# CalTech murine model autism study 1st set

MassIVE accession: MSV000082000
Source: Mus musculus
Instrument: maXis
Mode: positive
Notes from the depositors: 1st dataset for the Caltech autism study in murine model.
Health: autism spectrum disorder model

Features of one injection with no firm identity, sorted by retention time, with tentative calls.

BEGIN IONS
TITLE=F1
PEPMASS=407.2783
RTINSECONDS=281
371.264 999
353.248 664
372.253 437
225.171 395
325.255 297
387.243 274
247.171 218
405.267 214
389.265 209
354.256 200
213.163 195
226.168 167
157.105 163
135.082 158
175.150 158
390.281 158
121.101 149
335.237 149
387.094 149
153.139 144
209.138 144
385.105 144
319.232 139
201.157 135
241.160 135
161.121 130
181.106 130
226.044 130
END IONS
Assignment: Likely formula C24H38O5 ([M+H]+, ion C24H39O5+). Some main peaks are unassigned, so the spectrum may be mixed.

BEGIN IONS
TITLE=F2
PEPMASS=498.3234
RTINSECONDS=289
480.315 999
498.321 968 precursor
337.251 699 C24H33O+
380.296 551 C23H42NOS+
444.294 527 C27H42NO2S+ loss of 3 H2O
462.301 348 C27H44NO3S+ loss of 2 H2O
481.315 286
319.242 251 C24H31+
177.057 248
397.304 248
381.300 241
243.168 217
355.259 172
229.162 169 C13H25OS+
109.102 165 C8H13+
484.583 158
108.049 155
199.152 152 C12H23S+
227.139 148
398.293 141
381.254 134
464.303 134
119.085 131 C9H11+
81.072 121
147.110 121
478.314 121
251.177 117
251.205 110
END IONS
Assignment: The ion is C27H48NO5S+. Likely class: Steroids and steroid derivatives. (p = 0.97).
Structure candidates for C27H47NO5S [M+H]+, most likely first: CC(CCC(=O)NCCS(C)(=O)=O)C1CCC2C3C(O)CC4CC(O)CCC4(C)C3CCC12C (15%); CC(CCC(=O)NCCS(C)=O)C1CCC2C3C(O)CC4CC(O)CCC4(C)C3CC(O)C12C (12%); CC(CCC(=O)NCCS(C)(=O)=O)C1CCC2C3CCC4CC(O)CCC4(C)C3CC(O)C12C (7%); CC(CC(C)C1CCC2C3CCC4CC(O)CCC4(C)C3CCC12C)C(=O)NCCS(=O)(=O)O (3%); not listed (63%)

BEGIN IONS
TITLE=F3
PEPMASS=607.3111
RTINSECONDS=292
607.312 999 precursor
589.299 877 C33H41N4O6+ loss of H2O
299.142 740 C22H19O+
166.084 666 C7H10N4O+•
464.220 562 C31H30NO3+
291.173 527 C21H23O+
465.225 440 C28H33O6+
148.077 424
301.151 320
590.321 320
421.233 293 C22H33N2O6+
466.232 280 C26H32N3O5+
333.185 261 C23H25O2+
452.218 258
346.183 224 C14H26N4O6+•
480.207 200
569.249 200
273.153 170
394.993 168
357.144 165 C19H21N2O5+
407.214 152
133.064 146 C9H9O+
483.216 144 C31H31O5+
605.298 133
435.218 117 C30H29NO2+•
289.154 112 C16H21N2O3+
406.210 107 C24H28N3O3+
570.235 107
END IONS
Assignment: Ion formula probably C33H43N4O7+. A better scan would help confirm this. (p = 0.72)

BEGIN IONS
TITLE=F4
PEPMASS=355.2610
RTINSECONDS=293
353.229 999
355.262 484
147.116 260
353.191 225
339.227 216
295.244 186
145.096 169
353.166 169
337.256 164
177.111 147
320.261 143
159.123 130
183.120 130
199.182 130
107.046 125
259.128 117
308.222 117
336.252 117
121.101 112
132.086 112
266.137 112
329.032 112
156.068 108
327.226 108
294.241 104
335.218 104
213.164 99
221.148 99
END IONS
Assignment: Ion formula probably C24H35O2+. A better scan would help confirm this. Some main peaks are unassigned, so the spectrum may be mixed.

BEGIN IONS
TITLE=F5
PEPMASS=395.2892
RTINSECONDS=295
395.290 999 precursor
377.279 421 C22H37N2O3+ loss of H2O
359.265 107
330.243 77 C21H32NO2+ loss of CH7NO2
378.283 66
360.258 52
87.092 51 C4H11N2+
175.074 48 C11H11O2+
185.099 36
245.191 29
133.062 24
227.173 24
203.108 24
273.185 23
163.076 22 C10H11O2+
147.081 22 C10H11O+
255.174 21
129.071 21
161.093 20
175.109 20
189.089 20
143.084 19 C11H11+
204.101 17 C12H14NO2+
END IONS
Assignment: Ion formula probably C22H39N2O4+. A better scan would help confirm this. (p = 0.79)

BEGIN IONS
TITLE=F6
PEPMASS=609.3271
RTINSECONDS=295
609.329 999 precursor
166.087 890 C9H12NO2+
293.185 682 C16H25N2O3+
291.168 661 C16H23N2O3+
148.075 519 C9H10NO+
168.101 456 C9H14NO2+
607.319 186
275.171 181 C11H23N4O4+
292.171 166
167.089 161
273.157 151
149.081 106
231.149 104 C14H19N2O+
341.152 90 C24H21O2+
294.189 86
217.060 71 C11H9N2O3+
295.186 60 C12H27N2O6+
606.302 59
464.224 58
482.229 58
126.098 57
150.095 57
274.162 57
429.235 57 C19H33N4O7+
606.335 57
588.183 55
607.276 52
147.037 50
END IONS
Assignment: Likely formula C33H44N4O7 ([M+H]+, ion C33H45N4O7+). Likely class: Tetrapyrroles and derivatives. (p = 0.84).
Structure candidates for C33H44N4O7 [M+H]+, most likely first: CCC1=C(C)C(Cc2[nH]c(Cc3[nH]c(CC4NC(=O)C(C)=C4CCO)c(C)c3CCC(=O)O)c(CCC(=O)O)c2C)NC1=O (10%); not listed (90%)

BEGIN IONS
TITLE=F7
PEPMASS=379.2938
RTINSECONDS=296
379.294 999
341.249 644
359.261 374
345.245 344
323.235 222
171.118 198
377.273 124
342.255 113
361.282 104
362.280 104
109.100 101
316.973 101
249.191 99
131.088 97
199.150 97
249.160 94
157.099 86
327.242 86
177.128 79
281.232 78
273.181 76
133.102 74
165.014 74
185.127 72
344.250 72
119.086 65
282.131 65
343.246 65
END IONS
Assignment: Ion formula probably C22H39N2O3+. A better scan would help confirm this. Some main peaks are unassigned, so the spectrum may be mixed.

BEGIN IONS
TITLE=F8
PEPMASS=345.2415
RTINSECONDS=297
327.232 999 C22H31O2+ loss of H2O
345.239 278 precursor
253.195 251 C19H25+ loss of C3H8O3
328.233 180
239.179 79 C18H23+
147.118 71
143.087 68
343.265 67
254.202 54
329.234 53
171.118 48
219.140 47
159.114 45
173.133 44
145.099 41
END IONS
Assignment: The ion is C22H33O3+. A better scan would help confirm this. (p = 0.97).
Structure candidates for C22H32O3 [M+H]+, most likely first: Medrysone, CC(=O)C1CCC2C3CC(C)C4=CC(=O)CCC4(C)C3C(O)CC12C (23%); CC1C(=O)OC2CC3C4CCC5CC(=O)CCC5(C)C4CCC3(C)C21 (12%); CCC1CC2C3CCC4=CC(=O)CCC4C3CCC2(C)C1C(=O)CO (4%); not listed (61%)

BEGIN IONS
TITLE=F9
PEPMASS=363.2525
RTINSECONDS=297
327.231 999 C22H31O2+ loss of 2 H2O
253.194 473 C19H25+
345.239 413
328.238 217 C22H32O2+•
239.178 163
254.199 140
171.117 101 C13H15+
249.185 87 C16H25O2+
346.244 87
143.084 80
159.113 77
145.100 72 C11H13+
197.136 68
219.137 66 C14H19O2+
245.162 66
147.114 65
119.086 63
309.220 59 C22H29O+ loss of 3 H2O
225.159 58
173.131 48
123.119 46
305.145 46
135.118 44
134.105 43
285.185 43 C19H25O2+ loss of C3H10O2
160.123 40
329.235 40
END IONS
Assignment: The ion is C22H35O4+. A better scan would help confirm this. (p = 0.98)

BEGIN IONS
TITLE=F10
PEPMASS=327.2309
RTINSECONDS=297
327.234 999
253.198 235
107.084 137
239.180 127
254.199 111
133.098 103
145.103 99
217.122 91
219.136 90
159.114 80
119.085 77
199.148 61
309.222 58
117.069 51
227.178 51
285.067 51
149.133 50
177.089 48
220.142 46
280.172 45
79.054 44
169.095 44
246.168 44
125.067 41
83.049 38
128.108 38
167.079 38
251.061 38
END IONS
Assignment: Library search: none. No confident formula. Fragments with one fitting formula: 119.085 C9H11+, 117.069 C9H9+, 83.049 C5H7O+, 79.054 C6H7+.

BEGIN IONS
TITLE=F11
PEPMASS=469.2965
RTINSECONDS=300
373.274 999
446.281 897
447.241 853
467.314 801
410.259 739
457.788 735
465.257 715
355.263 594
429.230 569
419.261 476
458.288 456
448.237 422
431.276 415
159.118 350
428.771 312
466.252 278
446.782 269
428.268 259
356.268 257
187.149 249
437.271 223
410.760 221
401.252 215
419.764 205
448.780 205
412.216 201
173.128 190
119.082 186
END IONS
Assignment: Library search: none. No confident formula. Neutral losses: CH4O to 437.271. Fragments with one fitting formula: 173.128 C8H17N2O2+.

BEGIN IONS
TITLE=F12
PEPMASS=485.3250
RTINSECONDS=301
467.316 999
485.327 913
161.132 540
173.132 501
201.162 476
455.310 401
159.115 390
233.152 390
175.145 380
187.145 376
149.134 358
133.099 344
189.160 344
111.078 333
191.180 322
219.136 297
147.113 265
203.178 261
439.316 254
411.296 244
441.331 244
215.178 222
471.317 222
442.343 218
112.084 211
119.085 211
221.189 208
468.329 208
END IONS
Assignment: The ion is C30H45O5+.

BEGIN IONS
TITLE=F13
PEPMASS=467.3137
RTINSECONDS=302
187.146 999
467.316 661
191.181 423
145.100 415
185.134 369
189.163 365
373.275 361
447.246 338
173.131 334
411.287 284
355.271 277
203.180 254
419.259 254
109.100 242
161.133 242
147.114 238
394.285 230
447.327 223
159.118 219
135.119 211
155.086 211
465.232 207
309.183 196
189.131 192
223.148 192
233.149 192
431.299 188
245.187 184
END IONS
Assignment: Ion formula probably C30H43O4+. Some main peaks are unassigned, so the spectrum may be mixed.

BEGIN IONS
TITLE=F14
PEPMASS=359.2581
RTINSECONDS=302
341.247 999 C23H33O2+ loss of H2O
359.257 430 precursor
342.251 293
239.181 173
171.114 119
185.133 114
323.234 105 C23H31O+ loss of 2 H2O
213.165 99
173.130 92
213.130 88
357.279 86
233.150 82
159.117 79 C12H15+
175.145 78
157.099 77
199.151 76
119.085 75 C9H11+
133.100 71
107.085 65 C8H11+
281.223 65
231.138 65 C15H19O2+
156.091 59
187.147 59 C14H19+
259.162 57
200.150 48
254.202 46
147.116 43 C11H15+
305.230 41
END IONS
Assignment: The ion is C23H35O3+. A better scan would help confirm this. (p = 0.98).
Structure candidates for C23H38O5 [M+H-2H2O]+, most likely first: Norcholic acid, CC(CC(=O)O)C1CCC2C3C(O)CC4CC(O)CCC4(C)C3CC(O)C12C (29%); not listed (71%)

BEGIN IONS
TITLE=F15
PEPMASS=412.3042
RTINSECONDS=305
341.247 999 C23H33O2+ loss of H9NO3
359.256 235 C23H35O3+ loss of 2 H2O + NH3
342.250 235
412.305 147 precursor
171.118 88
377.268 80 C23H37O4+ loss of H2O + NH3
360.257 73
233.154 72
323.239 71
279.210 67 C21H27+
213.162 65
213.126 55
410.314 52
185.131 47 C14H17+
281.223 47
179.106 46 C11H15O2+
157.099 46
145.100 42
END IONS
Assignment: The ion is C23H42NO5+. A better scan would help confirm this. (p = 0.91)

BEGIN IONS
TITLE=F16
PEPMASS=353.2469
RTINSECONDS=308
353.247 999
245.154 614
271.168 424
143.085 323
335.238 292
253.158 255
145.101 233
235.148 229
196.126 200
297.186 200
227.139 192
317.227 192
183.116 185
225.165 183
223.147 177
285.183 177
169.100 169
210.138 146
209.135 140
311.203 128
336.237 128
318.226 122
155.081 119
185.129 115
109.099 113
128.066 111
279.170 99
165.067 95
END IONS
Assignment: The ion is C24H33O2+. This ion alone may not settle the call.

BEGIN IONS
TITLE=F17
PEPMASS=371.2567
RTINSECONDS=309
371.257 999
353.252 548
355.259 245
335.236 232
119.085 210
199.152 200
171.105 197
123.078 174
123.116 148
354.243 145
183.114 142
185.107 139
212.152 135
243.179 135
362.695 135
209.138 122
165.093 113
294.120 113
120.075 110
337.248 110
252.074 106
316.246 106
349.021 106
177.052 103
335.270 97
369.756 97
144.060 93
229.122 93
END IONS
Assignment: Ion formula probably C24H35O3+. May be an in-source fragment. Some main peaks are unassigned, so the spectrum may be mixed.

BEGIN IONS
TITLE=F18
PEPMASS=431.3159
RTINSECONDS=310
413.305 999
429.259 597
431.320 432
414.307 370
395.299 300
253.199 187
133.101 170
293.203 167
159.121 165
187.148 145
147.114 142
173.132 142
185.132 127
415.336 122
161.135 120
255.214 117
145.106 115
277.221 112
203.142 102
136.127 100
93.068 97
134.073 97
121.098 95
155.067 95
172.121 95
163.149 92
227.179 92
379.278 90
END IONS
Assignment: The ion is C27H43O4+.

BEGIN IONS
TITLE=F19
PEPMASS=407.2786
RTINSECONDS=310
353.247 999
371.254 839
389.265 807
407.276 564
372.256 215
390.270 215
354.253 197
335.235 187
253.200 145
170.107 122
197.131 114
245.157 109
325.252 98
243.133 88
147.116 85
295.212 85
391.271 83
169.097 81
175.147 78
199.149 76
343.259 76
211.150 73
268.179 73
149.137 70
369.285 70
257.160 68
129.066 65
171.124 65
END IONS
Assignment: Ion formula probably C24H39O5+. A better scan would help confirm this.
